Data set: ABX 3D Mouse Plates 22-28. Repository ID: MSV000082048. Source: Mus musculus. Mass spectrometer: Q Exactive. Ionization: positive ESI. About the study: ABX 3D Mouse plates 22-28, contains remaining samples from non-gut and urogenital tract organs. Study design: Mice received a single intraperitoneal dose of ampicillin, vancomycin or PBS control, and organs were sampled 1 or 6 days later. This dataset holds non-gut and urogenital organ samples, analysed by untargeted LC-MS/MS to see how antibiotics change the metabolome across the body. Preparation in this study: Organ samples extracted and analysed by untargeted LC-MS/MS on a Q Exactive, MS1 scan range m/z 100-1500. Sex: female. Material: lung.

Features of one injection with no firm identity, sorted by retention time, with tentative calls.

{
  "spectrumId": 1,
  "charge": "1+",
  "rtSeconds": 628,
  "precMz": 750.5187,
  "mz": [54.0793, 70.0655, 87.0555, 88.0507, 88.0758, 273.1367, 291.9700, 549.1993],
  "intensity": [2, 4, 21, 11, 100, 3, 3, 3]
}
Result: By mass alone: 88.0758 C4H10NO+, 87.0555 C3H7N2O+.

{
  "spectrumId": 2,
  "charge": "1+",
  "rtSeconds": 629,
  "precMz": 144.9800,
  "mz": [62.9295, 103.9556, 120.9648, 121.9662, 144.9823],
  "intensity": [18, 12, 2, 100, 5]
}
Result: Reads as inorganic or metal-containing ion. This scan alone may not settle the call. Estimated probability 0.78.

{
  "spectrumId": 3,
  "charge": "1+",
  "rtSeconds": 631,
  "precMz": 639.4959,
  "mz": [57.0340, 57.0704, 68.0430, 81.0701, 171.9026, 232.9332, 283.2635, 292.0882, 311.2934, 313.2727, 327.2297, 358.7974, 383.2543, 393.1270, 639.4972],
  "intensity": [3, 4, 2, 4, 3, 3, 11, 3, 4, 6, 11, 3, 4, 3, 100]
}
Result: Tentative composition C39H68NaO5+.

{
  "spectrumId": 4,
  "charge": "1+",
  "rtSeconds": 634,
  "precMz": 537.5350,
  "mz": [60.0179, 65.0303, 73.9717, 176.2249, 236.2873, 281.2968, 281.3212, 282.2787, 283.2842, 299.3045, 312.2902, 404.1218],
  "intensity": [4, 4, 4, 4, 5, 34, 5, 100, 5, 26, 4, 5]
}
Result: Assigned ions: 282.2787 C18H36NO+, 281.3212 C20H41+. Tentatively N-[2-(hexadecanoylamino)ethyl]hexadecanamide, CCCCCCCCCCCCCCCC(=O)NCCNC(=O)CCCCCCCCCCCCCCC or a related isomer (C34H68N2O2, [M+H]+). Class: Fatty Acyls. Estimated probability 0.66.
Ranked candidates for C34H68N2O2 [M+H]+: 66% N-[2-(hexadecanoylamino)ethyl]hexadecanamide, CCCCCCCCCCCCCCCC(=O)NCCNC(=O)CCCCCCCCCCCCCCC; 34% other

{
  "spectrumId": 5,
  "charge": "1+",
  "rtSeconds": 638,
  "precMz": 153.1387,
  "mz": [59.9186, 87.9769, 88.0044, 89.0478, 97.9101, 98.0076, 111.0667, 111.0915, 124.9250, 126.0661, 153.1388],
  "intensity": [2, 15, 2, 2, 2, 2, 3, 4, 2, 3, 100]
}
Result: Neutral losses: C3H6 to 111.0915. Tentative composition C9H17N2+. This scan alone may not settle the call.

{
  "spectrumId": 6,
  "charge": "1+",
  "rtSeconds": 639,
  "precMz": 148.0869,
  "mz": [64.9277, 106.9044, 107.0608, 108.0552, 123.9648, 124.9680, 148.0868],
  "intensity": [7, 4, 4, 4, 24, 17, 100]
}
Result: Tentative composition C8H10N3+.

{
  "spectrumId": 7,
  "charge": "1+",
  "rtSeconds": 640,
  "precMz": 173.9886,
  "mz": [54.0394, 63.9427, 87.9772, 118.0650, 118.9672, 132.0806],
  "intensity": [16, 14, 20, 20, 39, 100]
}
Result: Unknown.

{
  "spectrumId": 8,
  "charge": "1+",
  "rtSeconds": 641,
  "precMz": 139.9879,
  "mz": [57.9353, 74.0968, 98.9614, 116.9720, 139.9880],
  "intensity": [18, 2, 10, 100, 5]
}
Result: Reads as inorganic or metal-containing ion. This scan alone may not settle the call. Estimated probability 0.78.

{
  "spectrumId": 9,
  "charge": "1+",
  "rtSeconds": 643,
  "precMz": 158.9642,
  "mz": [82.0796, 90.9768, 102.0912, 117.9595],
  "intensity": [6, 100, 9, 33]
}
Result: Reads as inorganic or metal-containing ion. Estimated probability 0.80.

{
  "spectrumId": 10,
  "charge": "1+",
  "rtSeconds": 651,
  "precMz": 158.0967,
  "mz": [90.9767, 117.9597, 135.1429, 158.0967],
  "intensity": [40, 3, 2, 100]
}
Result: Reads as inorganic or metal-containing ion. This scan alone may not settle the call. Estimated probability 0.78.

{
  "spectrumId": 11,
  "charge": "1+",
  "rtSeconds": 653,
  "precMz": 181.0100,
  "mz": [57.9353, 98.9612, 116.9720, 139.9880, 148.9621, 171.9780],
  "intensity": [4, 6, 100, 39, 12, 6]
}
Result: Reads as inorganic or metal-containing ion. Estimated probability 0.80.

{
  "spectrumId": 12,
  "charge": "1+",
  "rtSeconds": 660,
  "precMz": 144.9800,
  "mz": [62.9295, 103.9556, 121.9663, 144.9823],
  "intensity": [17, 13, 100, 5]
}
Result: Reads as inorganic or metal-containing ion. This scan alone may not settle the call. Estimated probability 0.78.

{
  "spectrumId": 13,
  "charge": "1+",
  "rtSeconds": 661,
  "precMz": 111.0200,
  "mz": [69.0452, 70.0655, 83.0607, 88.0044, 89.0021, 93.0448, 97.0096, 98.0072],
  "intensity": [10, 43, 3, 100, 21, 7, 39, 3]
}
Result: Unknown.

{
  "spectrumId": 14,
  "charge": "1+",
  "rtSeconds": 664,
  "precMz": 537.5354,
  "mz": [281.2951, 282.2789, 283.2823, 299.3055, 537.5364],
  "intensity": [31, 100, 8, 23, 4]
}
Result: Fragments: 299.3055 C18H39N2O+, 282.2789 C18H36NO+, 281.2951 C18H37N2+. Tentatively N-[2-(hexadecanoylamino)ethyl]hexadecanamide, CCCCCCCCCCCCCCCC(=O)NCCNC(=O)CCCCCCCCCCCCCCC or a related isomer (C34H68N2O2, [M+H]+). Class: Fatty Acyls. Estimated probability 0.68.
Ranked candidates for C34H68N2O2 [M+H]+: 68% N-[2-(hexadecanoylamino)ethyl]hexadecanamide, CCCCCCCCCCCCCCCC(=O)NCCNC(=O)CCCCCCCCCCCCCCC; 32% other

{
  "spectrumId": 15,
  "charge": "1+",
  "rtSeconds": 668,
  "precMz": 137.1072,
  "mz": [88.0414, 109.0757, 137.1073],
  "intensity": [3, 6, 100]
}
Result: Neutral losses: C2H4 to 109.0757. Likely formula C8H12N2 ([M+H]+, ion C8H13N2+). This scan alone may not settle the call. Estimated probability 0.74.

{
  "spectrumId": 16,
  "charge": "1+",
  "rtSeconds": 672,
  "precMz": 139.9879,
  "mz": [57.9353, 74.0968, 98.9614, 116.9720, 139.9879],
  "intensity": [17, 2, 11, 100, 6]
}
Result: Reads as inorganic or metal-containing ion. Estimated probability 0.80.

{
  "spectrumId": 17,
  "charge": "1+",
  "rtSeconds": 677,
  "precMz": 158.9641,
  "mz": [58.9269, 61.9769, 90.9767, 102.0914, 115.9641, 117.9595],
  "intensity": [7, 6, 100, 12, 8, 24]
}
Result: Reads as inorganic or metal-containing ion. Estimated probability 0.80.

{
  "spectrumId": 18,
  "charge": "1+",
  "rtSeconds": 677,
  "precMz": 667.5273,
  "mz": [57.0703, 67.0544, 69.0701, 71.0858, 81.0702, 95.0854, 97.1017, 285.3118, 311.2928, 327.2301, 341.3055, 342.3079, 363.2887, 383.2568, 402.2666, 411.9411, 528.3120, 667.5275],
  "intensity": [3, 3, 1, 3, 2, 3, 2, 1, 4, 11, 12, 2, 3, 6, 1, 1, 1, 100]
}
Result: Likely formula C41H72O5 ([M+Na]+, ion C41H72NaO5+). Class: Glycerolipids. This scan alone may not settle the call. Estimated probability 0.89.

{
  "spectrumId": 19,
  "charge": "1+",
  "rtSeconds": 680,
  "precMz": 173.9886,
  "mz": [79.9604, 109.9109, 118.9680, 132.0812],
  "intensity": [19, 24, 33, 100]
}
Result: Reads as inorganic or metal-containing ion. Estimated probability 0.65.

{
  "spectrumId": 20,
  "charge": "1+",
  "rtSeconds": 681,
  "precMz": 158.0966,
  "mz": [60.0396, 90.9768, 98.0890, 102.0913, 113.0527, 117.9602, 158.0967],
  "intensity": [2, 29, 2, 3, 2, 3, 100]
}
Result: Reads as inorganic or metal-containing ion. This scan alone may not settle the call. Estimated probability 0.78.

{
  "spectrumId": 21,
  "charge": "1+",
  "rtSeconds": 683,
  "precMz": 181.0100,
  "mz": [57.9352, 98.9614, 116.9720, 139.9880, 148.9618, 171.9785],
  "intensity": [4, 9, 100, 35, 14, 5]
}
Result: Reads as inorganic or metal-containing ion. Estimated probability 0.80.

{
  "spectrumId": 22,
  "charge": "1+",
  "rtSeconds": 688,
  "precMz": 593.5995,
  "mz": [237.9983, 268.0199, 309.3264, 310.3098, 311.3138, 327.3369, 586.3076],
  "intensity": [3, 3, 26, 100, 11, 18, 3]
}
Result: Peaks explained: 310.3098 C20H40NO+, 309.3264 C20H41N2+. [M+H]+ of C38H76N2O2; probably CCCCCCCCCCCCCCCCCC(=O)NCCNC(=O)CCCCCCCCCCCCCCCCC or a near isomer. Class: Fatty Acyls. Estimated probability 0.75.
Ranked candidates for C38H76N2O2 [M+H]+: 75% CCCCCCCCCCCCCCCCCC(=O)NCCNC(=O)CCCCCCCCCCCCCCCCC; 25% other

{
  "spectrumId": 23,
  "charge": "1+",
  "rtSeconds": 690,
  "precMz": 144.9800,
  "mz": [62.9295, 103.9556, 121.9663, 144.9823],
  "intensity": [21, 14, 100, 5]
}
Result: Reads as inorganic or metal-containing ion. This scan alone may not settle the call. Estimated probability 0.78.

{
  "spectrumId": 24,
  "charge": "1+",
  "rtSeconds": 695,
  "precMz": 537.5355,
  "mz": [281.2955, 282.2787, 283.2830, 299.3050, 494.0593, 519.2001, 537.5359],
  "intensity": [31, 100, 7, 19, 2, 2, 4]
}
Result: Fragment formulas: 299.3050 C18H39N2O+, 282.2787 C18H36NO+, 281.2955 C18H37N2+. Tentatively N-[2-(hexadecanoylamino)ethyl]hexadecanamide, CCCCCCCCCCCCCCCC(=O)NCCNC(=O)CCCCCCCCCCCCCCC or a related isomer (C34H68N2O2, [M+H]+). Class: Fatty Acyls. Estimated probability 0.68.
Ranked candidates for C34H68N2O2 [M+H]+: 68% N-[2-(hexadecanoylamino)ethyl]hexadecanamide, CCCCCCCCCCCCCCCC(=O)NCCNC(=O)CCCCCCCCCCCCCCC; 32% other

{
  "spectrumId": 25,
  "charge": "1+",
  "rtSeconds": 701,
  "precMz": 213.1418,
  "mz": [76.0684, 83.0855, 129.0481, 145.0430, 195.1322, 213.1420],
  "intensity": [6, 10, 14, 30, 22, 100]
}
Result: Neutral losses: H2O to 195.1322. By mass alone: 83.0855 C6H11+.
